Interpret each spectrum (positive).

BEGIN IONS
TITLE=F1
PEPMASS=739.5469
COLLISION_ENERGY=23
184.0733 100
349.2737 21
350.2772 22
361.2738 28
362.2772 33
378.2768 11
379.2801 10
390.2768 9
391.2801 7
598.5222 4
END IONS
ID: Ion formula C42H77NO7P+; adduct and structure open. Likely class: Glycerophospholipids. What was isolated is the M+1 isotope of that ion. Estimated probability 0.98. tR 458 s.

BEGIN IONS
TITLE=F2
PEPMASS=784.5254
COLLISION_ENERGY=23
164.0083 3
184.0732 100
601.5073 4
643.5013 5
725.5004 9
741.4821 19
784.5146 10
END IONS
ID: Ion formula probably C44H76NNaO7P+. Estimated probability 0.65. The spectrum may be mixed. tR 459 s.
Peaks:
- 741.4821 C42H71NaO7P+

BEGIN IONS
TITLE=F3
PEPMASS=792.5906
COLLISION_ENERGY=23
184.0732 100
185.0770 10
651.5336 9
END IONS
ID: Likely the lipid PC O-38:6 (C46H82NO7P, [M+H]+). Estimated probability 0.88. The spectrum may be mixed. tR 459 s.
Peaks:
- 184.0732 C5H15NO4P+

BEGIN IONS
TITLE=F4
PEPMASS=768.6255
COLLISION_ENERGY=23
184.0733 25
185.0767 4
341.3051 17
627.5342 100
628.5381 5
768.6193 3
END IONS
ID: Ion formula probably C45H87NO6P+. Another ion of the same compound would help confirm this. Estimated probability 0.55. The spectrum may be mixed. tR 459 s.
Peaks:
- 184.0733 C5H15NO4P+
- 341.3051 C21H41O3+
- 768.6193 precursor

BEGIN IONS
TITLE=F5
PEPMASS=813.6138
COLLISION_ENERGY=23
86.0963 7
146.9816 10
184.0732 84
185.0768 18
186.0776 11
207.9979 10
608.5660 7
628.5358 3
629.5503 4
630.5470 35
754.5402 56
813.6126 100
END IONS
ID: Ion formula probably C45H86N2O8P+. Another ion of the same compound would help confirm this. Estimated probability 0.74. tR 459 s.
Peaks:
- 86.0963 C5H12N+
- 184.0732 C5H15NO4P+
- 629.5503 C41H73O4+
- 630.5470 C40H72NO4+
- 813.6126 precursor

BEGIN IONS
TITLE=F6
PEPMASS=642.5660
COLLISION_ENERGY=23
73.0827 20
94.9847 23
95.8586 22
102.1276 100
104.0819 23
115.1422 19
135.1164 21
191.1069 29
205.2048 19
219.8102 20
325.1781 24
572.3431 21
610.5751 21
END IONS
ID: Ion formula C38H76NO6+; adduct and structure open. A better scan would help confirm this. tR 460 s.

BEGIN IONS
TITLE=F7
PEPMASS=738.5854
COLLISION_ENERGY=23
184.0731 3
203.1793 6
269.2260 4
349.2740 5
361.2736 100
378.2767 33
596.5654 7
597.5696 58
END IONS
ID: Ion formula probably C41H81NNaO8+. Another ion of the same compound would help confirm this. Estimated probability 0.52. The spectrum may be mixed. tR 460 s.
Peaks:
- 203.1793 C15H23+
- 269.2260 C20H29+
- 349.2740 C22H37O3+
- 361.2736 C23H37O3+

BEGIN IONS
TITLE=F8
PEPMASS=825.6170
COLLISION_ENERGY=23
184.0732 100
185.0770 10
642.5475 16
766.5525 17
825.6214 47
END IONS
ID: Ion formula probably C47H87NO8P+. tR 461 s.

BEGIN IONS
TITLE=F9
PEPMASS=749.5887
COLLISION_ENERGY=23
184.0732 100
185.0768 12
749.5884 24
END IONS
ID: Likely the lipid PC 33:0 (C41H82NO8P, [M+H]+). What was isolated is the M+1 isotope of that ion. Estimated probability 0.79. tR 462 s.

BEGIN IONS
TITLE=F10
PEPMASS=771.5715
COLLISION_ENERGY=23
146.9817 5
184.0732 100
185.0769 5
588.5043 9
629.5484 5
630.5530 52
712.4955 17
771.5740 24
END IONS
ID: Ion formula C43H81NO8P+; adduct and structure open. Likely class: Glycerophospholipids. What was isolated is the M+1 isotope of that ion. Estimated probability 0.95. tR 463 s.

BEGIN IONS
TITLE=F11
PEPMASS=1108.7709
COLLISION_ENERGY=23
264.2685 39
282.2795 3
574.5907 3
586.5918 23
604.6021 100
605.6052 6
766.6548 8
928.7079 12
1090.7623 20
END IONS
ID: Ion formula C58H110NO18+; adduct and structure open. Much of the strong signal is not assigned to this ion. tR 463 s.

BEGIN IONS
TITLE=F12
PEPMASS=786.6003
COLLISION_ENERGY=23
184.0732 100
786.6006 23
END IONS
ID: Ion formula C44H85NO8P+; adduct and structure open. Likely class: Glycerophospholipids. A better scan would help confirm this. Estimated probability 0.97. tR 465 s.
Peaks:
- 184.0732 C5H15NO4P+
- 786.6006 precursor

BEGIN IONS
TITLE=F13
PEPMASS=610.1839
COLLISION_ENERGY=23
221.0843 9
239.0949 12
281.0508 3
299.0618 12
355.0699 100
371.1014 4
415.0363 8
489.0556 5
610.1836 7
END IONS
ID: Likely siloxane background ion. Estimated probability 0.95. tR 465 s.

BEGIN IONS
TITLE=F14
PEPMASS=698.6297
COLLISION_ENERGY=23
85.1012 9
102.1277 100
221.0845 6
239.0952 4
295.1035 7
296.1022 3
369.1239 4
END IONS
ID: Ion formula probably C42H84NO6+. A better scan would help confirm this. Estimated probability 0.72. tR 465 s.
Peaks:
- 85.1012 C6H13+
- 102.1277 C6H16N+

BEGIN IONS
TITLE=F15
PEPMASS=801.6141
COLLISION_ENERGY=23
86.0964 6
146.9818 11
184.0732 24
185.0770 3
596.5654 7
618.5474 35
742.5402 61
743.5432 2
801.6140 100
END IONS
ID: Losses from the precursor: C3H9N to 742.5402. tR 465 s.

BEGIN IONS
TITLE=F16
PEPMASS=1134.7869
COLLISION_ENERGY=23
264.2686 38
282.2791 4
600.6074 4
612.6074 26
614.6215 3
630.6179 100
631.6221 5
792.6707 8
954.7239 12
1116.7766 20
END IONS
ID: Likely formula C60H111NO18 ([M+H]+, ion C60H112NO18+). Estimated probability 0.94. tR 465 s.
Peaks:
- 264.2686 C18H34N+
- 282.2791 C18H36NO+
- 630.6179 C42H80NO2+
- 792.6707 C48H90NO7+
- 954.7239 C54H100NO12+
- 1116.7766 C60H110NO17+
Possible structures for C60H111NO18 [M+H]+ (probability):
- 0.30 CCCCCCCCC=CCCCCCCCCCCCCCC(=O)NC(COC1OC(CO)C(OC2OC(CO)C(OC3OC(CO)C(O)C(O)C3O)C(O)C2O)C(O)C1O)C(O)C=CCCCCCCCCCCCCC
- 0.12 iGb3Cer d18:1/24:1, CCCCCCCCC=CCCCCCCCCCCCCCC(=O)NC(COC1OC(CO)C(OC2OC(CO)C(O)C(OC3OC(CO)C(O)C(O)C3O)C2O)C(O)C1O)C(O)C=CCCCCCCCCCCCCC
- 0.58 not listed

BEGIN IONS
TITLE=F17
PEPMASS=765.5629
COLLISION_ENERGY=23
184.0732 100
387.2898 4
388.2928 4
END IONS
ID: Ion formula C44H79NO7P+; adduct and structure open. What was isolated is the M+1 isotope of that ion. Estimated probability 0.97. The spectrum may be mixed. tR 466 s.

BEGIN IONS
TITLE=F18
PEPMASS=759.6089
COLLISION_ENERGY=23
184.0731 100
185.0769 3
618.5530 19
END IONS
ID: Ion formula probably C43H85NO7P+. The spectrum may be mixed. tR 466 s.

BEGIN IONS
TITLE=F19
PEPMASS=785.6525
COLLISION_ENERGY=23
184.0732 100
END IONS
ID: Likely the lipid SM 40:2;O2 (C45H89N2O6P, [M+H]+). A better scan would help confirm this. Estimated probability 0.90. tR 469 s.
Peaks:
- 184.0732 C5H15NO4P+

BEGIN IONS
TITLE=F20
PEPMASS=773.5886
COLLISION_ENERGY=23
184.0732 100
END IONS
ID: Ion formula probably C43H83NO8P+. tR 471 s.

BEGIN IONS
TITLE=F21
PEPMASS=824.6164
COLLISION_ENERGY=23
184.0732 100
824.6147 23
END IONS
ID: Likely formula C47H86NO8P ([M+H]+, ion C47H87NO8P+). Likely class: Glycerophospholipids. Estimated probability 0.89. tR 471 s.
Peaks:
- 184.0732 C5H15NO4P+
- 824.6147 precursor

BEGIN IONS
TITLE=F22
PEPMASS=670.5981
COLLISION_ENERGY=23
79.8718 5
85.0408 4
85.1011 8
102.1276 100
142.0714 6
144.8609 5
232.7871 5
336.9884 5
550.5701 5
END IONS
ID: Ion formula probably C40H80NO6+. A better scan would help confirm this. Estimated probability 0.74. tR 471 s.
Peaks:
- 85.1011 C6H13+
- 102.1276 C6H16N+

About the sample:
Source: Homo sapiens
Instrument: Thermo Orbitrap Exploris 240
This injection: treatment: mock infection; strain: HFF-hTERT fibroblasts; time: 48 hours post infection; material: cultured fibroblast cells; infection status: Uninfected
Study: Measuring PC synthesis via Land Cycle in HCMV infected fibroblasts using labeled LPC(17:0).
